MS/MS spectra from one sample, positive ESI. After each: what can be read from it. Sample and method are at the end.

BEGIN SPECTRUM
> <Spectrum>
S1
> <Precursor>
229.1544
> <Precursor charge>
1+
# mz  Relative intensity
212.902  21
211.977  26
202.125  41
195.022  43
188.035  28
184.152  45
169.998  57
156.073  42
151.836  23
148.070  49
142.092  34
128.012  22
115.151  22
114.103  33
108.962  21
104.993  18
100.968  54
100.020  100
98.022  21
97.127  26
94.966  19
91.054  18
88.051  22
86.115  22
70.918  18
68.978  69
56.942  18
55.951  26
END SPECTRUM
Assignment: Ion formula probably C11H21N2O3+. This scan alone may not settle the call. Some main peaks are unassigned, so the spectrum may be mixed. Eluted at 44.8 min.

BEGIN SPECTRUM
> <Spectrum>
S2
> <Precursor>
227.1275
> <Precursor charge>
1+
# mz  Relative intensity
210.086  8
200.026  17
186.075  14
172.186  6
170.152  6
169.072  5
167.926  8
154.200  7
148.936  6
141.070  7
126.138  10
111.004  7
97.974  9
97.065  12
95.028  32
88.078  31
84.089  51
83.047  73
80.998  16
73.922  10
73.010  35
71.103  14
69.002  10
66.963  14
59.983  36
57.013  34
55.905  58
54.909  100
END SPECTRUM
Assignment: The ion is C12H19O4+. This scan alone may not settle the call. Some main peaks are unassigned, so the spectrum may be mixed. Eluted at 44.8 min.

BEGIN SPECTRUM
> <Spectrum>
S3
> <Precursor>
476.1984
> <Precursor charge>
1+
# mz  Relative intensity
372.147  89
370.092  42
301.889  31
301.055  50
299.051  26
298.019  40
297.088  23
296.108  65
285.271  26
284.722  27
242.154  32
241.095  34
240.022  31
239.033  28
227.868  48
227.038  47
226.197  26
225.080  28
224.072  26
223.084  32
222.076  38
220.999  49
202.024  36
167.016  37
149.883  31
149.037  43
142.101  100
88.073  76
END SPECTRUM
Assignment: No confident match or formula. Eluted at 44.8 min.

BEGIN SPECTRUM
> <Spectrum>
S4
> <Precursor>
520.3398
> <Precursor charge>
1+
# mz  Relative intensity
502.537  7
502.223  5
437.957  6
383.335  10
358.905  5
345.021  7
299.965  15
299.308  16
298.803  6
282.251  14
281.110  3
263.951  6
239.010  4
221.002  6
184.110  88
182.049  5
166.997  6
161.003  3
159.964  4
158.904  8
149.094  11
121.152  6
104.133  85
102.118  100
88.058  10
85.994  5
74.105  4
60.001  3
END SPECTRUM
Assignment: Ion formula probably C26H51NO7P+. Some main peaks are unassigned, so the spectrum may be mixed. Eluted at 44.8 min.

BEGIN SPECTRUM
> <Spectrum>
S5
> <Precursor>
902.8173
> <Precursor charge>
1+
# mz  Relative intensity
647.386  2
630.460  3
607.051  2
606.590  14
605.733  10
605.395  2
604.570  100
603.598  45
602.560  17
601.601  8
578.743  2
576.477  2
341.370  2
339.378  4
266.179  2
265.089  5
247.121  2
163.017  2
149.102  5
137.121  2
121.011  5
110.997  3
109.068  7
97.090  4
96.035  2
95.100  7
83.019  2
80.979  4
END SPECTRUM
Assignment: Ion formula probably C57H108NO6+. Eluted at 44.8 min.

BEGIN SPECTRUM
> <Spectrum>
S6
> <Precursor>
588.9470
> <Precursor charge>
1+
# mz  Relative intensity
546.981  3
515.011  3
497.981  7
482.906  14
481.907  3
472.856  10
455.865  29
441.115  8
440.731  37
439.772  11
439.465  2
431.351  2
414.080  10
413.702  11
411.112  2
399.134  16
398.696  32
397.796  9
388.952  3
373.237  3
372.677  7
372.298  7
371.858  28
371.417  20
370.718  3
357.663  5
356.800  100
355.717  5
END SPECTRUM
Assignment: Reads as inorganic or metal-containing ion. Eluted at 44.8 min.

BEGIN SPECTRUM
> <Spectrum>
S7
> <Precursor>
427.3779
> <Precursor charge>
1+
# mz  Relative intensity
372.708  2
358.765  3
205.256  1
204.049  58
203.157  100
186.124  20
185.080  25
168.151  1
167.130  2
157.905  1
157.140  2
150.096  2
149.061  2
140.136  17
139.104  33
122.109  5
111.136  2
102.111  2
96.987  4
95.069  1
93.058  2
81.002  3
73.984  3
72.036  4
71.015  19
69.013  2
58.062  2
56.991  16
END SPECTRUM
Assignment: The ion is C26H51O4+. This scan alone may not settle the call. Some main peaks are unassigned, so the spectrum may be mixed. Eluted at 44.8 min.

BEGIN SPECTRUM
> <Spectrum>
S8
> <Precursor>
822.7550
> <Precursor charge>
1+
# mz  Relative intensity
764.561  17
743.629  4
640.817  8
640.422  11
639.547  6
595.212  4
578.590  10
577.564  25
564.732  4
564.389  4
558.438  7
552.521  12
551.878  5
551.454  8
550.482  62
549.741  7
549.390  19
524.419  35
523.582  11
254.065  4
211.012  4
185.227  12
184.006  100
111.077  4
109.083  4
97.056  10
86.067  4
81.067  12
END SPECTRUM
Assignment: Ion formula probably C51H100NO6+. Some main peaks are unassigned, so the spectrum may be mixed. Eluted at 44.8 min.

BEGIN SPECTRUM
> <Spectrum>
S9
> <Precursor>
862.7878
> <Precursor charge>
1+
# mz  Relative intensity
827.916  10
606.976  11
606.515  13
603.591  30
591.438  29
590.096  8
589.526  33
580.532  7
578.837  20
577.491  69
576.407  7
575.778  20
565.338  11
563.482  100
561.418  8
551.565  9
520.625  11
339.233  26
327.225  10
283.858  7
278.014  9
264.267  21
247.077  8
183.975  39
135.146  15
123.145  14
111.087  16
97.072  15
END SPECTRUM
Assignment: Ion formula probably C54H104NO6+. This scan alone may not settle the call. Some main peaks are unassigned, so the spectrum may be mixed. Eluted at 44.8 min.

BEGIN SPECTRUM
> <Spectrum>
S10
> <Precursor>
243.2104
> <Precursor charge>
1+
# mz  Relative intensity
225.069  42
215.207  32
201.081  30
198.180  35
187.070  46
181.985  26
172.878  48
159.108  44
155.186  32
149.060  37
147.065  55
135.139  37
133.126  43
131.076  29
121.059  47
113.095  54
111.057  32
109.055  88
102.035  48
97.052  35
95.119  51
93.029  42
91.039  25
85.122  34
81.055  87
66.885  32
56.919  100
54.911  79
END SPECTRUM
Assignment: Not annotated. Eluted at 44.8 min.

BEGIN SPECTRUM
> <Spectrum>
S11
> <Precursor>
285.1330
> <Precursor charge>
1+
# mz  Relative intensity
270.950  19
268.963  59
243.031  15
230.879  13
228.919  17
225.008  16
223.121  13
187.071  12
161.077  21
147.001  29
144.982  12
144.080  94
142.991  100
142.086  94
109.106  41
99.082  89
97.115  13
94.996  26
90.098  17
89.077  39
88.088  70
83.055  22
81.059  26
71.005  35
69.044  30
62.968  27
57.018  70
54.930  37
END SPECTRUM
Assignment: Not annotated. Eluted at 44.8 min.

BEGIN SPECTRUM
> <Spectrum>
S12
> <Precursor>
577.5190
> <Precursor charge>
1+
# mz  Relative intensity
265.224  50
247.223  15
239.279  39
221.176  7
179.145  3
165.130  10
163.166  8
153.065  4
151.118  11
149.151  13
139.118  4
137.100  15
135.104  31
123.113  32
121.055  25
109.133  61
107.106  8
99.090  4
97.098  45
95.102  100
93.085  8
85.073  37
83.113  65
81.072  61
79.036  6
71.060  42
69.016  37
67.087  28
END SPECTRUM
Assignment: Ion formula probably C37H69O4+. Eluted at 44.8 min.

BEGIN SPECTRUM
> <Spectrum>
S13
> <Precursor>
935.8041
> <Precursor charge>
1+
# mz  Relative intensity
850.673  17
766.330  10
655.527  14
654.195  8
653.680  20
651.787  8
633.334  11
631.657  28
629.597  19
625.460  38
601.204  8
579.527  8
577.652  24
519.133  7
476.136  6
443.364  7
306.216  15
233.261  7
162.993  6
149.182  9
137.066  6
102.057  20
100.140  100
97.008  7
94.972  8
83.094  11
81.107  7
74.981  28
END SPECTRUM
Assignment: Ion formula probably C59H108NaO6+. Another ion of the same compound would help confirm this. Eluted at 44.8 min.

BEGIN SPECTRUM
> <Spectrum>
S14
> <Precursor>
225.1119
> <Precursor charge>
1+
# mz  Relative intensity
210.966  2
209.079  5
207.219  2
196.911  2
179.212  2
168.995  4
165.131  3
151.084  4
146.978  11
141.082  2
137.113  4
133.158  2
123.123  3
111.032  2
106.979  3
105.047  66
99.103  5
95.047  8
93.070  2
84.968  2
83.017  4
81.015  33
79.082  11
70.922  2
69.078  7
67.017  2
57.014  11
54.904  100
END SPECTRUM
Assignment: The ion is C12H17O4+. This scan alone may not settle the call. Eluted at 44.8 min.

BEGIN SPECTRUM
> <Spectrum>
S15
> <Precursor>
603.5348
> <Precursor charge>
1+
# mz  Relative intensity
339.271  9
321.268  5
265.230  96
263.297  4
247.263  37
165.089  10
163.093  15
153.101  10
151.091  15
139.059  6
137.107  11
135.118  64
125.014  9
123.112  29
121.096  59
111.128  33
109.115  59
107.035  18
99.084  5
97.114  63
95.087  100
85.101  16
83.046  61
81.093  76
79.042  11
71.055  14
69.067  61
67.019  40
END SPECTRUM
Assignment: Ion formula probably C39H71O4+. Some main peaks are unassigned, so the spectrum may be mixed. Eluted at 44.8 min.

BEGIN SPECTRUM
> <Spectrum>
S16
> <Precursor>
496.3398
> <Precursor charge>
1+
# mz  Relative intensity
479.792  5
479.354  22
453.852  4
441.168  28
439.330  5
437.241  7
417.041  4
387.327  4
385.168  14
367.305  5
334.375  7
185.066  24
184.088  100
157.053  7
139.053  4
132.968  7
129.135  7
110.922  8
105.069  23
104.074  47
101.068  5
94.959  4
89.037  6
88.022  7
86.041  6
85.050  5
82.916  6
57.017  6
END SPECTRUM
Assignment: Ion formula probably C24H51NO7P+. Eluted at 44.8 min.
Assigned peaks: 105.069 = C8H9+ | 132.968 = C3H2O4P+ | 139.053 = C11H7+

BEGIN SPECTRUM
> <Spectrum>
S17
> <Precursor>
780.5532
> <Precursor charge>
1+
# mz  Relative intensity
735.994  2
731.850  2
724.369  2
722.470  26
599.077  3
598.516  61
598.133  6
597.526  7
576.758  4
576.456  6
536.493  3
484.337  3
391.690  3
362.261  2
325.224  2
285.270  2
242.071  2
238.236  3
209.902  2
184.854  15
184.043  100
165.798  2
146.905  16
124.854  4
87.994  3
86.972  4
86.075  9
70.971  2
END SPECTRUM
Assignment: Probably PC 36:5, C44H78NO8P, as [M+H]+. Eluted at 44.8 min.
Assigned peaks: 598.516 = C39H68NO3+

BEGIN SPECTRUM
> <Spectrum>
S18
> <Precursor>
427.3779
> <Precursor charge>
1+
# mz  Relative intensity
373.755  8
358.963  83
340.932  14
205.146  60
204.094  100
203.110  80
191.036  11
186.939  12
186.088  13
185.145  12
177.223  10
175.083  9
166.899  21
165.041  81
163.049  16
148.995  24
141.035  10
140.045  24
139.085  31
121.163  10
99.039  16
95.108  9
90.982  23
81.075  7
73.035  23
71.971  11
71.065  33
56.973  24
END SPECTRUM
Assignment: The ion is C26H51O4+. This scan alone may not settle the call. Some main peaks are unassigned, so the spectrum may be mixed. Eluted at 44.8 min.

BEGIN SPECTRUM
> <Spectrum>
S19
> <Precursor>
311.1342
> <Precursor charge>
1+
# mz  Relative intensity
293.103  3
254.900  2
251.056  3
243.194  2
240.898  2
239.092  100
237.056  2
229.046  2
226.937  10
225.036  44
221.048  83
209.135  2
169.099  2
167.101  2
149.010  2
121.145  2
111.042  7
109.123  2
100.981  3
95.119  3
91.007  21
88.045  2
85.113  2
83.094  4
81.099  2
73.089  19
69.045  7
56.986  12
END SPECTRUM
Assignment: Reads as siloxane background ion. This scan alone may not settle the call. Eluted at 44.8 min.

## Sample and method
Organism: Homo sapiens
Mass spectrometer: Orbitrap Eclipse
Sample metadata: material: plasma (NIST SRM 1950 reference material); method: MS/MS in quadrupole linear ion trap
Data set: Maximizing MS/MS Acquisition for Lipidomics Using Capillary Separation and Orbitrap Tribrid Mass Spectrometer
Keywords: lipidomics, nanoLC, tribrid instrument
